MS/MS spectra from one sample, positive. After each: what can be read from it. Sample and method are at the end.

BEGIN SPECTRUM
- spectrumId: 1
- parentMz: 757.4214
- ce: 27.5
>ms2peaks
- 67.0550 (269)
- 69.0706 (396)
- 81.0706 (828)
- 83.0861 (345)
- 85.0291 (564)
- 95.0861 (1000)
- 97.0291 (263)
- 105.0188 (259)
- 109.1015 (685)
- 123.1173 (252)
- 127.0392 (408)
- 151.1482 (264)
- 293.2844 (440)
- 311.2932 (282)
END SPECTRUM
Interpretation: Tentative composition C35H65O17+.
Peaks: m/z 67.0550 C5H7+; m/z 69.0706 C5H9+; m/z 81.0706 C6H9+; m/z 83.0861 C6H11+; m/z 85.0291 C4H5O2+; m/z 95.0861 C7H11+; m/z 97.0291 C5H5O2+; m/z 105.0188 C3H5O4+; m/z 109.1015 C8H13+; m/z 123.1173 C9H15+; m/z 127.0392 C6H7O3+; m/z 151.1482 C11H19+; m/z 293.2844 C20H37O+

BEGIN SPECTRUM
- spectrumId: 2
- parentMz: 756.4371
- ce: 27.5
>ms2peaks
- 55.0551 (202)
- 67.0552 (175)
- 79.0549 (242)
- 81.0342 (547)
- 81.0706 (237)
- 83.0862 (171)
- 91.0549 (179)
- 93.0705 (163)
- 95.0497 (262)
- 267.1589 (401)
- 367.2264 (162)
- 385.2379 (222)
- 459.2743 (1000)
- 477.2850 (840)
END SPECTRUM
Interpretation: Small ions: 95.0497 C6H7O+, 93.0705 C7H9+, 91.0549 C7H7+, 79.0549 C6H7+.

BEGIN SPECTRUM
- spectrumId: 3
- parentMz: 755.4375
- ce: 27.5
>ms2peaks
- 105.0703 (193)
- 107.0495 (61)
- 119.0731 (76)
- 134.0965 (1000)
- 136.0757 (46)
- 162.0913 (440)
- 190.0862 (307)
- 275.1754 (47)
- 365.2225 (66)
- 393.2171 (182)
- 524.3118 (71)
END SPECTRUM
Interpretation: Small ions: 162.0913 C10H12NO+, 134.0965 C9H12N+, 107.0495 C7H7O+, 105.0703 C8H9+.

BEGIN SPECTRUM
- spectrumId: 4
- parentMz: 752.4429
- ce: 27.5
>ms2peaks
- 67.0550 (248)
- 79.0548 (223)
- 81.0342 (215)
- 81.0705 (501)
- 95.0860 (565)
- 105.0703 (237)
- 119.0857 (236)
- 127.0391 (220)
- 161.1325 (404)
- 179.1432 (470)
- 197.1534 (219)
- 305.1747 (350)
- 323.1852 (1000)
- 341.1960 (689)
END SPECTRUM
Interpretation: Tentative formulas, best first: C36H66NO15+, score 0.65. Top candidate: [M+NH4]+ of C36H62O15. Under C36H66NO15+: fragment formulas: 341.1960 C18H29O6+, 323.1852 C18H27O5+, 305.1747 C18H25O4+, 197.1534 C12H21O2+, 179.1432 C12H19O+, 161.1325 C12H17+, 127.0391 C6H7O3+, 119.0857 C9H11+, 105.0703 C8H9+, 95.0860 C7H11+, 81.0705 C6H9+, 81.0342 C5H5O+, 79.0548 C6H7+, 67.0550 C5H7+.

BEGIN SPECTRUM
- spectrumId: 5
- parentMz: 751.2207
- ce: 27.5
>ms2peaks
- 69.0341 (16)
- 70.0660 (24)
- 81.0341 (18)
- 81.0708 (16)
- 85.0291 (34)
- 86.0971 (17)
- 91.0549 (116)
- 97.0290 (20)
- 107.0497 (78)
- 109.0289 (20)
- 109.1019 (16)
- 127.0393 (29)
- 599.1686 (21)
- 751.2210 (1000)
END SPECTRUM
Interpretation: Small ions: 127.0393 C6H7O3+, 109.1019 C8H13+, 109.0289 C6H5O2+, 107.0497 C7H7O+, 97.0290 C5H5O2+, 91.0549 C7H7+, 86.0971 C5H12N+, 81.0341 C5H5O+.

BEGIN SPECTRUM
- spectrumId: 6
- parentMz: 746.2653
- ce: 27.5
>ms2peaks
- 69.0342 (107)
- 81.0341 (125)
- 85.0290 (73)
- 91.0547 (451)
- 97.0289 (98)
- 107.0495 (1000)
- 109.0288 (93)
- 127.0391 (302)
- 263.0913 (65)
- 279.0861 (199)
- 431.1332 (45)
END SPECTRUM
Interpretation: C36H44NO16+; most likely C36H40O16 as [M+NH4]+. No structure assigned.
Peaks: m/z 69.0342 C4H5O+; m/z 81.0341 C5H5O+; m/z 85.0290 C4H5O2+; m/z 91.0547 C7H7+; m/z 97.0289 C5H5O2+; m/z 107.0495 C7H7O+; m/z 109.0288 C6H5O2+; m/z 127.0391 C6H7O3+; m/z 263.0913 C14H15O5+; m/z 279.0861 C14H15O6+

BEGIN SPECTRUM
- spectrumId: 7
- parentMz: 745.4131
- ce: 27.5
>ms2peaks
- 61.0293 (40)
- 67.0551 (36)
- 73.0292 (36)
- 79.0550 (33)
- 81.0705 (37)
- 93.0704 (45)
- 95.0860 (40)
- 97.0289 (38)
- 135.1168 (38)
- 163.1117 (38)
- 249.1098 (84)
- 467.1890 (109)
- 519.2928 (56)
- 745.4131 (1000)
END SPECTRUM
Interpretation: C39H62NaO12+; most likely C39H62O12 as [M+Na]+. No structure assigned.
Peaks: m/z 61.0293 C2H5O2+; m/z 67.0551 C5H7+; m/z 73.0292 C3H5O2+; m/z 79.0550 C6H7+; m/z 81.0705 C6H9+; m/z 93.0704 C7H9+; m/z 95.0860 C7H11+; m/z 97.0289 C5H5O2+; m/z 135.1168 C10H15+; m/z 163.1117 C11H15O+; m/z 249.1098 C12H18NaO4+; m/z 467.1890 C21H32NaO10+; m/z 519.2928 C27H44NaO8+; m/z 745.4131 C39H62NaO12+ (precursor)

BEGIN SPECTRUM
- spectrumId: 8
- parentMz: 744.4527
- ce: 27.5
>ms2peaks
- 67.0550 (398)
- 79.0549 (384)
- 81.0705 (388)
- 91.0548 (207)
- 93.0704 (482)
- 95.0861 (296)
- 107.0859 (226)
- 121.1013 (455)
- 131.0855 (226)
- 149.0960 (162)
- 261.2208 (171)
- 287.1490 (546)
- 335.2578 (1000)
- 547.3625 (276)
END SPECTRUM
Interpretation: C38H66NO13+; most likely C38H62O13 as [M+NH4]+. No structure assigned.
Peaks: m/z 67.0550 C5H7+; m/z 79.0549 C6H7+; m/z 81.0705 C6H9+; m/z 91.0548 C7H7+; m/z 93.0704 C7H9+; m/z 95.0861 C7H11+; m/z 107.0859 C8H11+; m/z 121.1013 C9H13+; m/z 131.0855 C10H11+; m/z 149.0960 C10H13O+; m/z 287.1490 C14H23O6+; m/z 335.2578 C21H35O3+; m/z 547.3625 C32H51O7+

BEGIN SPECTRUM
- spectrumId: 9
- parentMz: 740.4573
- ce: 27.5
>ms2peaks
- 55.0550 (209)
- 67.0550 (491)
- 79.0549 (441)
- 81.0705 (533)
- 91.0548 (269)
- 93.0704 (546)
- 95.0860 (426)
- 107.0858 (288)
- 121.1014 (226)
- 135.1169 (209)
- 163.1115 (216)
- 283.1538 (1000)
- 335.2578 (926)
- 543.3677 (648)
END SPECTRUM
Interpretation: Tentative composition C39H66NO12+.
Peaks: m/z 55.0550 C4H7+; m/z 67.0550 C5H7+; m/z 79.0549 C6H7+; m/z 81.0705 C6H9+; m/z 91.0548 C7H7+; m/z 93.0704 C7H9+; m/z 95.0860 C7H11+; m/z 107.0858 C8H11+; m/z 121.1014 C9H13+; m/z 135.1169 C10H15+; m/z 163.1115 C11H15O+; m/z 283.1538 C15H23O5+; m/z 543.3677 C33H51O6+

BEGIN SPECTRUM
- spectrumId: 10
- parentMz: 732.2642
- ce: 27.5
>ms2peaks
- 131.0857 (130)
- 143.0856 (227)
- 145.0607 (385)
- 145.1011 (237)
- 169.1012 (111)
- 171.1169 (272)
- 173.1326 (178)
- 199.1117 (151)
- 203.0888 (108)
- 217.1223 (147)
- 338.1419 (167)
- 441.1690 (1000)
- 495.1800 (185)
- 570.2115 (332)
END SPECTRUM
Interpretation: Neutral losses: C6H10O5 to 570.2115. Small ions: 173.1326 C13H17+, 171.1169 C13H15+, 169.1012 C13H13+, 145.1011 C11H13+, 145.0607 C5H9N2O3+, 143.0856 C11H11+, 131.0857 C10H11+.

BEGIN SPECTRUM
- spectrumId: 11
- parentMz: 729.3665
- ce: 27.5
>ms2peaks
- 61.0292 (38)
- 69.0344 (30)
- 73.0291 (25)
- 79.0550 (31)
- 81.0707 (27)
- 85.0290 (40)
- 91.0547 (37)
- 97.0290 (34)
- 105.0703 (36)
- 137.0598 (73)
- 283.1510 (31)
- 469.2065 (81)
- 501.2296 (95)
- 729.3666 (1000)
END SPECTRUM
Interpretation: Small ions: 105.0703 C8H9+, 97.0290 C5H5O2+, 91.0547 C7H7+, 85.0290 C4H5O2+.

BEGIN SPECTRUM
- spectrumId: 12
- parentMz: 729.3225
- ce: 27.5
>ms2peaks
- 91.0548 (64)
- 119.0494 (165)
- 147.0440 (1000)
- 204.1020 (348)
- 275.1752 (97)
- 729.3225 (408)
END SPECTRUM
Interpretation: Tentative formulas, best first: C37H49N2O13+, score 0.20. Small ions: 91.0548 C7H7+.

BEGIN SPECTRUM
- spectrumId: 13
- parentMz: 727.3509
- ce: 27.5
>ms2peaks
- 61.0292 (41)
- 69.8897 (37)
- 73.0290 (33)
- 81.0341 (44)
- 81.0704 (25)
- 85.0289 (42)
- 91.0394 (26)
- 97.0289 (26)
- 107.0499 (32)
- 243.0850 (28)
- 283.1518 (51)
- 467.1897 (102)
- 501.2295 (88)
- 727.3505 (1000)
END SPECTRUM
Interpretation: Small ions: 97.0289 C5H5O2+, 91.0394 C3H7O3+, 85.0289 C4H5O2+, 81.0704 C6H9+, 81.0341 C5H5O+, 73.0290 C3H5O2+.

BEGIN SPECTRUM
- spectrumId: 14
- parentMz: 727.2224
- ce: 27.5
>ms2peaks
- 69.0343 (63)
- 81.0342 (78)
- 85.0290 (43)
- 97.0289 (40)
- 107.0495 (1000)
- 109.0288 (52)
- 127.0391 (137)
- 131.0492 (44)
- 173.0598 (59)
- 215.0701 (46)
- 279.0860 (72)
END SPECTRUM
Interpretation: Tentative composition C36H39O16+.
Peaks: m/z 69.0343 C4H5O+; m/z 81.0342 C5H5O+; m/z 85.0290 C4H5O2+; m/z 97.0289 C5H5O2+; m/z 107.0495 C7H7O+; m/z 109.0288 C6H5O2+; m/z 127.0391 C6H7O3+; m/z 131.0492 C9H7O+; m/z 173.0598 C11H9O2+; m/z 215.0701 C13H11O3+; m/z 279.0860 C14H15O6+

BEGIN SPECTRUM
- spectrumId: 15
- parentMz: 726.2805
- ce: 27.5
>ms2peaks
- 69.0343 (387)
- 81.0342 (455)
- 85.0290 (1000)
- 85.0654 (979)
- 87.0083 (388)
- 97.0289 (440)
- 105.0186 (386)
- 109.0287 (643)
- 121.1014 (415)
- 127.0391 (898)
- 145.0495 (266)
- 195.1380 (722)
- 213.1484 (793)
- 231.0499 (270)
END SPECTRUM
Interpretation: Tentative formulas, best first: C30H48NO19+, score 0.68. Top candidate: [M+NH4]+ of C30H44O19. Under C30H48NO19+: peaks explained: 231.0499 C9H11O7+, 213.1484 C12H21O3+, 195.1380 C12H19O2+, 145.0495 C6H9O4+, 127.0391 C6H7O3+, 121.1014 C9H13+, 109.0287 C6H5O2+, 105.0186 C3H5O4+, 97.0289 C5H5O2+, 87.0083 C3H3O3+, 85.0654 C5H9O+, 85.0290 C4H5O2+, 81.0342 C5H5O+, 69.0343 C4H5O+.

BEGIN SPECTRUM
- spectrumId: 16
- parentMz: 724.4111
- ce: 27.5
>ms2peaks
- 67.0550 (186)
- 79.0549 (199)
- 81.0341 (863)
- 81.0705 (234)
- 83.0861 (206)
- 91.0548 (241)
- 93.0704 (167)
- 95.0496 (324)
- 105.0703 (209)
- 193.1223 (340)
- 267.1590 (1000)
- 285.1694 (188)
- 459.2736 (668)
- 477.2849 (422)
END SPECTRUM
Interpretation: Small ions: 105.0703 C8H9+, 95.0496 C6H7O+, 93.0704 C7H9+, 91.0548 C7H7+, 83.0861 C6H11+, 81.0705 C6H9+, 81.0341 C5H5O+, 79.0549 C6H7+.

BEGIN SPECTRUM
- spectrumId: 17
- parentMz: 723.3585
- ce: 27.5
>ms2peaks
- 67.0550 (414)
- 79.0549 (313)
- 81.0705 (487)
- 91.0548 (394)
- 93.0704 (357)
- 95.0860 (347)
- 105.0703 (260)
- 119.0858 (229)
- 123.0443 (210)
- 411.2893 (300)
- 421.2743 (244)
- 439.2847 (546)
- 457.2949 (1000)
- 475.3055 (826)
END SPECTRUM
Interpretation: Tentative composition C37H55O14+.
Peaks: m/z 67.0550 C5H7+; m/z 79.0549 C6H7+; m/z 81.0705 C6H9+; m/z 91.0548 C7H7+; m/z 93.0704 C7H9+; m/z 95.0860 C7H11+; m/z 105.0703 C8H9+; m/z 119.0858 C9H11+; m/z 123.0443 C7H7O2+; m/z 411.2893 C27H39O3+; m/z 421.2743 C28H37O3+; m/z 439.2847 C28H39O4+; m/z 457.2949 C28H41O5+; m/z 475.3055 C28H43O6+

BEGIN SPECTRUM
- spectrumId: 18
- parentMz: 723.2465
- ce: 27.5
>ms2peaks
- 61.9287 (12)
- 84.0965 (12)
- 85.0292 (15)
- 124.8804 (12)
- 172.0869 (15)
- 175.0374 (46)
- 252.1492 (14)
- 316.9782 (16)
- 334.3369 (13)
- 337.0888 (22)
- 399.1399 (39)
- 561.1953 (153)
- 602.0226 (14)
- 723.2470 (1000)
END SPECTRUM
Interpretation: Tentative composition C32H44NaO17+.
Peaks: m/z 85.0292 C4H5O2+; m/z 175.0374 C8H8NaO3+; m/z 561.1953 C26H34NaO12+; m/z 723.2470 C32H44NaO17+ (precursor)

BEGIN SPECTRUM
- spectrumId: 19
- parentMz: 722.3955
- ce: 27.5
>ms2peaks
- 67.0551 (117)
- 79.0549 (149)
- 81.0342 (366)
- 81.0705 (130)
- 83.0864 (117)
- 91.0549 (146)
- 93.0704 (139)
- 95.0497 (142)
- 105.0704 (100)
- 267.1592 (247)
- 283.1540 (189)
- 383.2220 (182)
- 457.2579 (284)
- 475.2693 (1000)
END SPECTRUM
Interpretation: Tentative composition C34H60NO15+.
Peaks: m/z 67.0551 C5H7+; m/z 79.0549 C6H7+; m/z 81.0342 C5H5O+; m/z 81.0705 C6H9+; m/z 83.0864 C6H11+; m/z 91.0549 C7H7+; m/z 93.0704 C7H9+; m/z 95.0497 C6H7O+; m/z 105.0704 C8H9+; m/z 267.1592 C15H23O4+; m/z 283.1540 C15H23O5+; m/z 383.2220 C24H31O4+

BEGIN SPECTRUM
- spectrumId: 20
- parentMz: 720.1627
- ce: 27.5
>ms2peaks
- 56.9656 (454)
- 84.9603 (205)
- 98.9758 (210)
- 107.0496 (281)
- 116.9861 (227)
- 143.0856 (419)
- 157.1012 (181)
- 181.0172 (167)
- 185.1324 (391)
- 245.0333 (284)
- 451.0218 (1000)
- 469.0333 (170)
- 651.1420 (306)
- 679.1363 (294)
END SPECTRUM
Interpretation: Small ions: 157.1012 C12H13+, 143.0856 C11H11+, 107.0496 C7H7O+.

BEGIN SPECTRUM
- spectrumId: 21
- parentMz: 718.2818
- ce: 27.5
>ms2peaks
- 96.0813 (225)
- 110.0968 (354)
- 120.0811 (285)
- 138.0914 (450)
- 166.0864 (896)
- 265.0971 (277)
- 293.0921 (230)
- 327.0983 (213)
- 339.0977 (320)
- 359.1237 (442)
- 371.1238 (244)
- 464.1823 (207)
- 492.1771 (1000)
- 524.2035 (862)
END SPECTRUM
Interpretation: Small ions: 138.0914 C8H12NO+, 120.0811 C8H10N+, 110.0968 C7H12N+, 96.0813 C6H10N+.

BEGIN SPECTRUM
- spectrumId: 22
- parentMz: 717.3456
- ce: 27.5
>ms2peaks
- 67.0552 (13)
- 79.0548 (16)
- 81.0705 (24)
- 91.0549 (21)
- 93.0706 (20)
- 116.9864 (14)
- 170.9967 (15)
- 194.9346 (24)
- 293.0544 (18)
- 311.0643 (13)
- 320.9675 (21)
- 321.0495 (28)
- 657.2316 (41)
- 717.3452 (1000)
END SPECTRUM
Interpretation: Small ions: 91.0549 C7H7+, 81.0705 C6H9+, 79.0548 C6H7+.

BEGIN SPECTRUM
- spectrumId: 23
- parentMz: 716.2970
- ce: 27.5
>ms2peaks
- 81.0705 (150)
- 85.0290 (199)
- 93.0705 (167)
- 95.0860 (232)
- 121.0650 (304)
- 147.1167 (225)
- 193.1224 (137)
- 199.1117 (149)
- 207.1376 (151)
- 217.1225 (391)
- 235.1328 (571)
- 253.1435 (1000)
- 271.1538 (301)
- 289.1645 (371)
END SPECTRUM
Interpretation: Tentative formulas, best first: C42H42N3O8+, score 0.15. Small ions: 147.1167 C11H15+, 121.0650 C8H9O+, 95.0860 C7H11+, 93.0705 C7H9+, 85.0290 C4H5O2+, 81.0705 C6H9+.

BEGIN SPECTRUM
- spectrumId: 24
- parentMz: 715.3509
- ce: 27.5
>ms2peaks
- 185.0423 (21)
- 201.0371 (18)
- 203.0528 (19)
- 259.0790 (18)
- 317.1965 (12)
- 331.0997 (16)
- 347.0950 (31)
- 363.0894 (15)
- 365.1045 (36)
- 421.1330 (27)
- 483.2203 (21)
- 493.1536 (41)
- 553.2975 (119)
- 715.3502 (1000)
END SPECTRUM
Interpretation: C33H56NaO15+; most likely C33H56O15 as [M+Na]+. No structure assigned.
Peaks: m/z 185.0423 C6H10NaO5+; m/z 201.0371 C6H10NaO6+; m/z 203.0528 C6H12NaO6+; m/z 259.0790 C9H16NaO7+; m/z 317.1965 C16H29O6+; m/z 331.0997 C12H20NaO9+; m/z 347.0950 C12H20NaO10+; m/z 421.1330 C15H26NaO12+; m/z 483.2203 C22H36NaO10+; m/z 493.1536 C18H30NaO14+; m/z 715.3502 C33H56NaO15+ (precursor)

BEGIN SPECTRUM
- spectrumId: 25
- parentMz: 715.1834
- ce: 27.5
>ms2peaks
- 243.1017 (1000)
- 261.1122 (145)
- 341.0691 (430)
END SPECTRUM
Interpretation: Tentative formulas, best first: C29H35N2O19+, score 0.11.

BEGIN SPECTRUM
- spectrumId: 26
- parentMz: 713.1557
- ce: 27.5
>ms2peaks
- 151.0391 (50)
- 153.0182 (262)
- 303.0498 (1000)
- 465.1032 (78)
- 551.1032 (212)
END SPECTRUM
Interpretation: [M+H]+ of C30H32O20; a weak lead is O=C(O)CC(=O)OCC1OC(Oc2c(-c3ccc(OC4OC(CO)C(O)C(O)C4O)c(O)c3)oc3cc(O)cc(O)c3c2=O)C(O)C(O)C1O or something close to it. Class: Flavonoids.
Candidates for C30H32O20 [M+H]+, with the chance of each: O=C(O)CC(=O)OCC1OC(Oc2c(-c3ccc(OC4OC(CO)C(O)C(O)C4O)c(O)c3)oc3cc(O)cc(O)c3c2=O)C(O)C(O)C1O (0.12); other (0.88)
Peaks: m/z 151.0391 C8H7O3+; m/z 153.0182 C7H5O4+; m/z 303.0498 C15H11O7+; m/z 465.1032 C21H21O12+; m/z 551.1032 C24H23O15+

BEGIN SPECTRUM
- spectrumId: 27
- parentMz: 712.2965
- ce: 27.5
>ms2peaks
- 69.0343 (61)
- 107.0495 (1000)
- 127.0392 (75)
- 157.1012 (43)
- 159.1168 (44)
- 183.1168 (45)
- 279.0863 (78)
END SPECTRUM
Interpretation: C37H46NO13+; most likely C37H42O13 as [M+NH4]+. No structure assigned.
Candidates for C37H42O13 [M+NH4]+, with the chance of each: Chinensiolide e, C=C1C(=O)OC2C1CCC(C)(O)C1CC(OC3OC(COC(=O)Cc4ccc(O)cc4)C(O)C(O)C3OC(=O)Cc3ccc(O)cc3)C(=C)C21 (0.06); C=C1C(=O)OC2C1CCC1(C)C(OC3OC(COC(=O)Cc4ccc(O)cc4)C(O)C(O)C3O)CC=C(COC(=O)Cc3ccc(O)cc3)C21 (0.04); other (0.90)
Peaks: m/z 69.0343 C4H5O+; m/z 107.0495 C7H7O+; m/z 127.0392 C6H7O3+; m/z 157.1012 C12H13+; m/z 159.1168 C12H15+; m/z 183.1168 C14H15+; m/z 279.0863 C14H15O6+

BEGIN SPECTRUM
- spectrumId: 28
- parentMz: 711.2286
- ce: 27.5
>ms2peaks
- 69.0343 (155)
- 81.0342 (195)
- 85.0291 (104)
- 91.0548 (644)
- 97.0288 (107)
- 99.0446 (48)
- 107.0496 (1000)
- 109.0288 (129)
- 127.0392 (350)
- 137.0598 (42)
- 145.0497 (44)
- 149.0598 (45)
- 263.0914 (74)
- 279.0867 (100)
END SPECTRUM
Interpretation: Tentative composition C36H39O15+.
Peaks: m/z 69.0343 C4H5O+; m/z 81.0342 C5H5O+; m/z 85.0291 C4H5O2+; m/z 91.0548 C7H7+; m/z 97.0288 C5H5O2+; m/z 99.0446 C5H7O2+; m/z 107.0496 C7H7O+; m/z 109.0288 C6H5O2+; m/z 127.0392 C6H7O3+; m/z 137.0598 C8H9O2+; m/z 145.0497 C6H9O4+; m/z 149.0598 C9H9O2+; m/z 263.0914 C14H15O5+; m/z 279.0867 C14H15O6+

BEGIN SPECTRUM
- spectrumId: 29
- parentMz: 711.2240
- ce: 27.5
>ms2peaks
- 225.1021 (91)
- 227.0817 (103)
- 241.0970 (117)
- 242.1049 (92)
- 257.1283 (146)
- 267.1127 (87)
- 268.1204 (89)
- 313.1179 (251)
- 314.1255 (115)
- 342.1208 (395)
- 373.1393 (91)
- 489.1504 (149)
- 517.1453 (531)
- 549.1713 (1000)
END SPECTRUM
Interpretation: Neutral losses: C6H10O5 to 549.1713.

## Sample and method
Source given for the study: Taraxacum mongolicum
MS platform: Q Exactive
Data set: Reference metabolome of Taraxacum mongolicum, several tissues, redundant spectra removed
